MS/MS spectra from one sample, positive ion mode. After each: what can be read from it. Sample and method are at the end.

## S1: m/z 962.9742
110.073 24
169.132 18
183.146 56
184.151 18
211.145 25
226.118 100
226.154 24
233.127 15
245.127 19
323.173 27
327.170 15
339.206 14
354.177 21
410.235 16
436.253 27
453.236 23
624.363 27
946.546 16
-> Formula: undetermined. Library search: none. Elutes at 305 s.

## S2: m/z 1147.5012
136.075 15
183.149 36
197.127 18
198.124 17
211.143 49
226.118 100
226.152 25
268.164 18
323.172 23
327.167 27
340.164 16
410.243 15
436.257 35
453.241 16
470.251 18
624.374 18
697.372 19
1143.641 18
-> Formula: undetermined. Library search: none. Elutes at 303 s.

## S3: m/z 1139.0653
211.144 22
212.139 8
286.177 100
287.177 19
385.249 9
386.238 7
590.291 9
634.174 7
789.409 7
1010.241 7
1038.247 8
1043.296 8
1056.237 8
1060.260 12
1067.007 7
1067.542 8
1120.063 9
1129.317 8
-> Ion formula probably C74H140NO6+. (p = 0.52). Elutes at 221 s.
Peaks:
m/z 385.249 C28H33O+
m/z 1067.007 C70H132NO5+ (loss of C4H8O)

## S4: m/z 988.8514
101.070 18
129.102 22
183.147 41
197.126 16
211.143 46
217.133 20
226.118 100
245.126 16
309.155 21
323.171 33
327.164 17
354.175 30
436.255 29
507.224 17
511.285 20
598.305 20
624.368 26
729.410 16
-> Fragments with one fitting formula: 101.070 C4H9N2O+. Formula: undetermined. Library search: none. Elutes at 300 s.

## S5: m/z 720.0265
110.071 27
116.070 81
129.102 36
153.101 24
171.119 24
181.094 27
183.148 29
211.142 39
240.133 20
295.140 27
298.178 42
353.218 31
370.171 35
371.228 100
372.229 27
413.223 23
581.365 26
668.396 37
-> Fragments with one fitting formula: 116.070 C5H10NO2+. Formula: undetermined. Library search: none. Elutes at 203 s.

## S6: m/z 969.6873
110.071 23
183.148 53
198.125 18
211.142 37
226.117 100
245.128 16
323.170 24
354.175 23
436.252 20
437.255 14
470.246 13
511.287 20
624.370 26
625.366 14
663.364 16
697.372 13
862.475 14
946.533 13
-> Fragments with one fitting formula: 110.071 C5H8N3+. Formula: undetermined. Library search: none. Elutes at 303 s.

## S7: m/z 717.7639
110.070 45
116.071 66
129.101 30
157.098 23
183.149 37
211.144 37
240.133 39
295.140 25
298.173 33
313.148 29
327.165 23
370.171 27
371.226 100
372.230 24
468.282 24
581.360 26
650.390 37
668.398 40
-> Fragments with one fitting formula: 116.071 C5H10NO2+, 110.070 C5H8N3+. Formula: undetermined. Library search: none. Elutes at 203 s.

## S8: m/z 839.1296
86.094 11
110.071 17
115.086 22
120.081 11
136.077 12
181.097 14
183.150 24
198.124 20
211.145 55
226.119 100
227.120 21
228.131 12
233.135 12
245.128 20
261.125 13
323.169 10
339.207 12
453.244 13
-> Fragments with one fitting formula: 120.081 C8H10N+, 115.086 C5H11N2O+, 110.071 C5H8N3+. Formula: undetermined. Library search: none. Elutes at 305 s.

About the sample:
Sample origin: Homo sapiens
Instrument: maXis
Sample metadata: extract: methanol-water (4:1); material: breast milk; method: positive ESI, C18 RP-UPLC, maXis Impact, 10 uL injection; clinical group: healthy
Accession: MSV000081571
